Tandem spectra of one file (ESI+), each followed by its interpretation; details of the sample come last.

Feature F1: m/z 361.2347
67.0545 : 5.9% C5H7+, 81.0699 : 4.5% C6H9+, 90.9766 : 35.0%, 109.1013 : 11.0% C8H13+, 155.1069 : 8.8% C9H15O2+, 158.9640 : 12.4%, 173.1172 : 13.3% C9H17O3+, 201.1489 : 11.1% C11H21O3+, 226.9513 : 4.9%, 361.2347 : 100.0% C20H34NaO4+ (precursor)
Annotation: The ion is C20H34NaO4+. Another ion of the same compound would help confirm this. (p = 0.98). RT 5.5 min.

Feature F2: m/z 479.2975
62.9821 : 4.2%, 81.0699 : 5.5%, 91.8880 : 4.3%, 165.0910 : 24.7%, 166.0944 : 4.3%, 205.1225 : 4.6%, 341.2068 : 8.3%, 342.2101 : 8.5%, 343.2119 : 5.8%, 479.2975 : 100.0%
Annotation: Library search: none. No confident formula. Low-mass fragments fit 81.0699 C6H9+. RT 5.4 min.

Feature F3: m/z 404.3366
67.0545 : 56.2% C5H7+, 81.0700 : 51.0% C6H9+, 93.0699 : 43.7% C7H9+, 95.0855 : 37.8% C7H11+, 109.1012 : 72.5% C8H13+, 155.1066 : 34.5% C9H15O2+, 173.1173 : 53.2% C9H17O3+, 229.1433 : 100.0%, 269.1747 : 35.7%, 277.2160 : 36.3%
Annotation: C22H46NO5+; most likely C22H42O5 as [M+NH4]+. No structure assigned. (p = 0.73). RT 4.7 min.

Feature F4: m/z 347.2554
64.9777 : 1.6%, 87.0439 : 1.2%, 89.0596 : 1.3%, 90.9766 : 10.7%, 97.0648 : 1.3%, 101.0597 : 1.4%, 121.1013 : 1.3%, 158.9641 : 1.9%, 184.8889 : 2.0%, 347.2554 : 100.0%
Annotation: Best ion formula, uncertain: C20H36NaO3+. Another ion of the same compound would help confirm this. RT 6.5 min.

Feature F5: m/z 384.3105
71.0858 : 16.4% C5H11+, 81.0700 : 26.0% C6H9+, 88.1121 : 60.8% C5H14N+, 95.0855 : 36.2% C7H11+, 107.0856 : 27.2% C8H11+, 109.1012 : 16.9% C8H13+, 125.0961 : 17.8% C8H13O+, 133.0650 : 100.0% C9H9O+, 275.2009 : 20.5%, 317.2060 : 26.5%
Annotation: Best ion formula, uncertain: C22H42NO4+. Another ion of the same compound would help confirm this. (p = 0.65). RT 5.5 min.

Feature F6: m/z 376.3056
67.0545 : 38.1% C5H7+, 81.0700 : 24.9% C6H9+, 109.1013 : 76.4% C8H13+, 125.0962 : 33.3% C8H13O+, 155.1067 : 84.7% C9H15O2+, 173.1174 : 100.0% C9H17O3+, 195.1382 : 30.6% C12H19O2+, 201.1488 : 94.7% C11H21O3+, 217.1433 : 27.1% C11H21O4+, 277.2160 : 48.2% C18H29O2+ (C2H13NO3 lost)
Annotation: C20H42NO5+; most likely C20H38O5 as [M+NH4]+. No structure assigned. (p = 0.89). RT 4.7 min.

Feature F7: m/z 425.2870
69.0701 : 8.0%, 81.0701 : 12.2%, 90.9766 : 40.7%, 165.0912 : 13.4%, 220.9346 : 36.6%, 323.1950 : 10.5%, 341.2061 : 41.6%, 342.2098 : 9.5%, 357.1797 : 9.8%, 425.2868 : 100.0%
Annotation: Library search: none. No confident formula. Low-mass fragments fit 165.0912 C10H13O2+, 81.0701 C6H9+, 69.0701 C5H9+. RT 5.5 min.

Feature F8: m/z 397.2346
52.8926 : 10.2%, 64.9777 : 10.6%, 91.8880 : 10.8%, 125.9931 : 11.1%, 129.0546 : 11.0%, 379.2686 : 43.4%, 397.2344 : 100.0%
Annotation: Best ion formula, uncertain: C20H38KO5+. Another ion of the same compound would help confirm this. RT 4.7 min.

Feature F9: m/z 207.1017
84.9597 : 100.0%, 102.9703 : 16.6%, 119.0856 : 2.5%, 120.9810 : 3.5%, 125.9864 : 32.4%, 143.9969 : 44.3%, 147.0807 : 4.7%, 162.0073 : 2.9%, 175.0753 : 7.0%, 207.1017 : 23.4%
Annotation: Likely calcium adduct ion: CaC6H19N2O3+. (p = 0.75). RT 4.3 min.

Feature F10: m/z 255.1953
95.0856 : 38.4% C7H11+, 107.0855 : 19.0% C8H11+, 109.1011 : 29.3% C8H13+, 121.1014 : 36.4% C9H13+, 135.1170 : 52.3% C10H15+, 145.1015 : 22.6%, 163.1116 : 78.8%, 209.1174 : 19.0%, 227.1275 : 100.0%, 228.1314 : 19.7%
Annotation: The ion is C15H27O3+. (p = 1.00). RT 4.6 min.

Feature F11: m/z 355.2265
81.0337 : 33.8% C5H5O+, 90.9766 : 100.0%, 157.1013 : 30.9% C12H13+, 171.1170 : 36.4% C13H15+, 203.1071 : 25.0% C13H15O2+, 217.0860 : 23.4% C13H13O3+, 220.9343 : 64.8%, 273.1846 : 46.6% C18H25O2+ (C5H6O lost), 285.1481 : 29.1% C18H21O3+ (C5H10 lost), 355.2262 : 91.6% C23H31O3+ (precursor)
Annotation: Best ion formula, uncertain: C23H31O3+. (p = 0.63). RT 4.1 min.

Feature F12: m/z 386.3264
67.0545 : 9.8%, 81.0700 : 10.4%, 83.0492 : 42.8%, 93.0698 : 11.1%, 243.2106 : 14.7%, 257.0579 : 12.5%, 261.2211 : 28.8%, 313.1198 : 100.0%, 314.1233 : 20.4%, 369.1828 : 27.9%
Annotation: Best ion formula, uncertain: C22H44NO4+. Some main peaks are unassigned, so the spectrum may be mixed. RT 5.2 min.

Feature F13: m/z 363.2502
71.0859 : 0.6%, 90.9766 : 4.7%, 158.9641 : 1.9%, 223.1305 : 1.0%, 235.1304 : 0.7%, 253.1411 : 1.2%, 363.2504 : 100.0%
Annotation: The ion is C20H36NaO4+. Another ion of the same compound would help confirm this. RT 5.8 min.

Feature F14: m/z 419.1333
80.9480 : 6.7%, 90.9767 : 15.5%, 91.8901 : 8.7%, 119.0492 : 8.1% C8H7O+, 158.9640 : 7.1%, 315.7239 : 6.3%, 389.0867 : 59.3% C19H17O9+ (C2H6 lost), 390.0893 : 14.8%, 404.1109 : 15.9% C20H20O9+•, 419.1334 : 100.0% C21H23O9+ (precursor)
Annotation: C21H23O9+; most likely C21H22O9 as [M+H]+. No structure assigned. (p = 0.87). RT 4.1 min.
Ranked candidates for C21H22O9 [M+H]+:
Natsudaidain, COc1ccc(-c2oc3c(OC)c(OC)c(OC)c(OC)c3c(=O)c2O)cc1OC, p=0.09
Gardenin A, COc1cc(-c2cc(=O)c3c(O)c(OC)c(OC)c(OC)c3o2)cc(OC)c1OC, p=0.06
none of these, p=0.85

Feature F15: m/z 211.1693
67.0545 : 31.0% C5H7+, 69.0702 : 27.3% C5H9+, 81.0699 : 100.0% C6H9+, 93.0698 : 26.5% C7H9+, 95.0854 : 31.3% C7H11+, 105.0699 : 33.2% C8H9+, 119.0857 : 34.3%, 121.1011 : 26.1% C9H13+ (C4H10O2 lost), 123.1169 : 38.2% C9H15+ (C4H8O2 lost), 147.1169 : 65.3% C11H15+ (C2H8O2 lost)
Annotation: Best ion formula, uncertain: C13H23O2+. Another ion of the same compound would help confirm this. (p = 0.73). RT 5.7 min.

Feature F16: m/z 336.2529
67.0545 : 4.7% C5H7+, 81.0700 : 5.1% C6H9+, 90.9766 : 5.2%, 101.0598 : 9.7% C5H9O2+, 123.0444 : 5.2% C7H7O2+, 144.0534 : 3.7%, 290.2111 : 16.6% C18H28NO2+ (C2H6O lost), 292.2270 : 19.3% C18H30NO2+ (C2H4O lost), 308.2213 : 3.9% C18H30NO3+ (C2H4 lost), 336.2530 : 100.0% C20H34NO3+ (precursor)
Annotation: Best ion formula, uncertain: C20H34NO3+. (p = 0.80). RT 4.1 min.

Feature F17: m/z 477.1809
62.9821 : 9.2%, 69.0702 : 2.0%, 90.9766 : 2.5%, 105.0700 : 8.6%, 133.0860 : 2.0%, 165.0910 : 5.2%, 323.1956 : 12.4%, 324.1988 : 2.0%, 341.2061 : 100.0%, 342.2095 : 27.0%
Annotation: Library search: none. No confident formula. Low-mass fragments fit 165.0910 C10H13O2+, 105.0700 C8H9+. RT 5.5 min.

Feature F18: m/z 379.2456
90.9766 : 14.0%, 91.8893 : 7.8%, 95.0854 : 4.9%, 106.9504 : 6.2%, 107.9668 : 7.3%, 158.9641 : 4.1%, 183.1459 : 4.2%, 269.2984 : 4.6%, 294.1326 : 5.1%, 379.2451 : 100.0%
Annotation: Best ion formula, uncertain: C20H36NaO5+. Another ion of the same compound would help confirm this. RT 4.5 min.

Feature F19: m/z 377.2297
57.0703 : 8.0% C4H9+, 89.0597 : 24.2%, 90.9767 : 19.7%, 99.0442 : 11.2% C5H7O2+, 106.9509 : 7.8%, 133.0860 : 7.9%, 174.9376 : 8.9%, 201.1490 : 10.8% C11H21O3+, 223.1305 : 9.2% C11H20NaO3+, 377.2298 : 100.0% C20H34NaO5+ (precursor)
Annotation: Best ion formula, uncertain: C20H34NaO5+. Another ion of the same compound would help confirm this. (p = 0.79). RT 5.4 min.

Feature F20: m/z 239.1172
81.0700 : 19.6% C6H9+, 89.0596 : 15.8%, 94.0651 : 100.0% C6H8N+, 95.0856 : 35.4% C7H11+, 109.1013 : 18.5%, 121.1012 : 22.5%, 123.0805 : 40.6% C8H11O+, 147.0680 : 15.5% C9H9NO+•, 163.0751 : 15.7%, 239.1174 : 69.0% C15H15N2O+ (precursor)
Annotation: Best ion formula, uncertain: C15H15N2O+. This spectrum alone may not be enough to confirm it. (p = 0.80). RT 4.2 min.

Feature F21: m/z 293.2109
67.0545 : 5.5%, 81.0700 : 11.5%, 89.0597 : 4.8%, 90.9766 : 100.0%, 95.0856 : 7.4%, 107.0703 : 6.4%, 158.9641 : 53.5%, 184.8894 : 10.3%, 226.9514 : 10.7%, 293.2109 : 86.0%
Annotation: Best ion formula, uncertain: C18H29O3+. This spectrum alone may not be enough to confirm it. Some main peaks are unassigned, so the spectrum may be mixed. RT 6.1 min.

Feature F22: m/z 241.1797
57.0340 : 54.9% C3H5O+, 67.0546 : 60.4% C5H7+, 81.0700 : 100.0% C6H9+, 85.0648 : 56.2% C5H9O+, 93.0699 : 63.5% C7H9+, 95.0855 : 31.7% C7H11+, 107.0855 : 32.9% C8H11+, 135.1171 : 29.8% C10H15+, 149.1326 : 71.0% C11H17+ (C3H8O3 lost), 159.1169 : 37.9% C12H15+ (C2H10O3 lost)
Annotation: A weak lead: FA 12:2;O ethyl ester, C14H24O3, [M+H]+. (p = 0.68). RT 5.9 min.

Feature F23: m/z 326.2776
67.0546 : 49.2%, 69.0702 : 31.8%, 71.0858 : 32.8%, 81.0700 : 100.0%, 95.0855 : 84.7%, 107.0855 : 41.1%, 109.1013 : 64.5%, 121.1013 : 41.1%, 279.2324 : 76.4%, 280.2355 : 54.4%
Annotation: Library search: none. No confident formula. Neutral losses: C2H6O to 280.2355. Low-mass fragments fit 121.1013 C9H13+, 109.1013 C8H13+, 107.0855 C8H11+, 95.0855 C7H11+, 81.0700 C6H9+, 71.0858 C5H11+, 69.0702 C5H9+, 67.0546 C5H7+. RT 5.9 min.

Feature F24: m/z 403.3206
81.0700 : 37.7% C6H9+, 95.0855 : 41.7% C7H11+, 107.0856 : 28.8% C8H11+, 109.1013 : 28.9% C8H13+, 135.1170 : 42.2% C10H15+, 147.1171 : 34.5% C11H15+, 215.1800 : 33.5% C16H23+, 339.2685 : 27.0% C24H35O+ (C2H8O2 lost), 385.3103 : 100.0% C26H41O2+ (H2O lost), 386.3137 : 45.0%
Annotation: Tentatively CCOC(=O)CCC(C)C1CCC2C3CCC4CC(O)CCC4(C)C3CC(O)C12C or a related isomer (C26H44O4, [M+H-H2O]+). (p = 0.56). RT 6.0 min.
Ranked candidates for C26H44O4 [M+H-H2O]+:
CCOC(=O)CCC(C)C1CCC2C3CCC4CC(O)CCC4(C)C3CC(O)C12C, p=0.25
CCOC(=O)CCC(C)C1CCC2C3C(O)CC4CC(O)CCC4(C)C3CCC12C, p=0.03
none of these, p=0.72

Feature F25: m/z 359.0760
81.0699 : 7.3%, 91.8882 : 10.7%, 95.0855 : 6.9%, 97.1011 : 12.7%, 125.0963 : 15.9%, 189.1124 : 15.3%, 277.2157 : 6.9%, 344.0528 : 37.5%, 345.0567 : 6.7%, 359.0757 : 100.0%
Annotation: Best ion formula, uncertain: C18H15O8+. RT 4.5 min.

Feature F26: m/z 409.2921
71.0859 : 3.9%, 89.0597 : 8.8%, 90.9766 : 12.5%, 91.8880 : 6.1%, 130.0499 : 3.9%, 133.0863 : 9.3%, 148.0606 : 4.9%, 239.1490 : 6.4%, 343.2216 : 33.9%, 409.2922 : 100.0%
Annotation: Best ion formula, uncertain: C22H42NaO5+. Another ion of the same compound would help confirm this. RT 5.7 min.

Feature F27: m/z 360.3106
67.0545 : 31.4% C5H7+, 69.0701 : 20.9% C5H9+, 81.0699 : 22.5% C6H9+, 95.0855 : 30.4% C7H11+, 109.1012 : 77.2% C8H13+, 155.1066 : 81.2% C9H15O2+, 161.1324 : 22.7% C12H17+, 173.1173 : 100.0% C9H17O3+, 179.1432 : 27.1% C12H19O+, 201.1488 : 90.1% C11H21O3+
Annotation: C20H42NO4+; most likely C20H38O4 as [M+NH4]+. No structure assigned. (p = 0.77). RT 5.4 min.

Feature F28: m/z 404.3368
67.0545 : 33.8% C5H7+, 81.0700 : 32.5% C6H9+, 85.0648 : 34.7% C5H9O+, 109.1013 : 69.6% C8H13+, 125.0963 : 32.5% C8H13O+, 155.1066 : 77.6% C9H15O2+, 173.1174 : 86.1% C9H17O3+, 201.1488 : 100.0% C11H21O3+, 269.2110 : 41.9%, 277.2159 : 34.9%
Annotation: C22H46NO5+; most likely C22H42O5 as [M+NH4]+. No structure assigned. (p = 0.88). RT 5.7 min.

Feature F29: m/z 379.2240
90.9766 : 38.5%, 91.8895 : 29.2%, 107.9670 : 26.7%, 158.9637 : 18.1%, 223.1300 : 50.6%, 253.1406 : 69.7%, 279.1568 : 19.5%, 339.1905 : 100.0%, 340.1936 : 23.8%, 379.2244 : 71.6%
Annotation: Best ion formula, uncertain: C20H36KO4+. Another ion of the same compound would help confirm this. RT 5.6 min.

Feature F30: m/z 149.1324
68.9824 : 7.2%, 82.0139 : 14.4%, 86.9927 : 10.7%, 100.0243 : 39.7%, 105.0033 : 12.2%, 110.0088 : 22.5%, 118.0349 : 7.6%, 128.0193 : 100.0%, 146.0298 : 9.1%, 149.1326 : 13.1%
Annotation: The ion is C11H17+. Some main peaks are unassigned, so the spectrum may be mixed. RT 4.7 min.

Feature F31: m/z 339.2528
67.0545 : 7.8% C5H7+, 71.0858 : 12.4% C5H11+, 81.0700 : 8.0% C6H9+, 97.1012 : 9.0% C7H13+, 99.0804 : 7.0% C6H11O+, 107.0856 : 7.4% C8H11+, 109.1013 : 6.9% C8H13+, 125.0962 : 9.5% C8H13O+, 293.2108 : 100.0% C18H29O3+ (C2H6O lost), 294.2143 : 24.2%
Annotation: A weak lead: FA 18:3;O2 ethyl ester, C20H34O4, [M+H]+. (p = 0.56). RT 6.1 min.

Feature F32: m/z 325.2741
67.0545 : 77.9% C5H7+, 69.0702 : 35.5% C5H9+, 71.0858 : 47.9% C5H11+, 81.0700 : 100.0% C6H9+, 93.0699 : 40.2% C7H9+, 95.0855 : 99.3% C7H11+, 107.0856 : 40.3% C8H11+, 109.1013 : 55.3% C8H13+, 121.1013 : 40.7% C9H13+, 279.2321 : 89.9% C18H31O2+ (C2H6O lost)
Annotation: C20H37O3+; most likely C20H36O3 as [M+H]+. No structure assigned. (p = 0.92). RT 5.9 min.

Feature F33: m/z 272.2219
81.0700 : 13.9% C6H9+, 83.0856 : 10.7% C6H11+, 90.9767 : 31.9%, 147.1169 : 11.1% C11H15+, 163.1482 : 12.1% C12H19+, 180.1749 : 21.8% C12H22N+ (C3H8O3 lost), 208.1699 : 10.7% C13H22NO+ (C2H8O2 lost), 226.1801 : 100.0% C13H24NO2+ (C2H6O lost), 227.1832 : 13.7%, 229.1433 : 25.0%
Annotation: C15H30NO3+; most likely C15H29NO3 as [M+H]+. No structure assigned. (p = 0.83). RT 4.7 min.

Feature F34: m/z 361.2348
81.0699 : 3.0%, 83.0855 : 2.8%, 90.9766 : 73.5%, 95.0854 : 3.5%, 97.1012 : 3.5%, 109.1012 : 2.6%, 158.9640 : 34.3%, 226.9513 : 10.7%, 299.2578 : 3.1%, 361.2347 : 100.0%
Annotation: The ion is C20H34NaO4+. Another ion of the same compound would help confirm this. Some main peaks are unassigned, so the spectrum may be mixed. RT 6.2 min.

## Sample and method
Sample origin: Homo sapiens
Instrument: Q Exactive
Sample: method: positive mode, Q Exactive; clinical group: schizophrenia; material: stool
Study: Schizophrenia and aging study
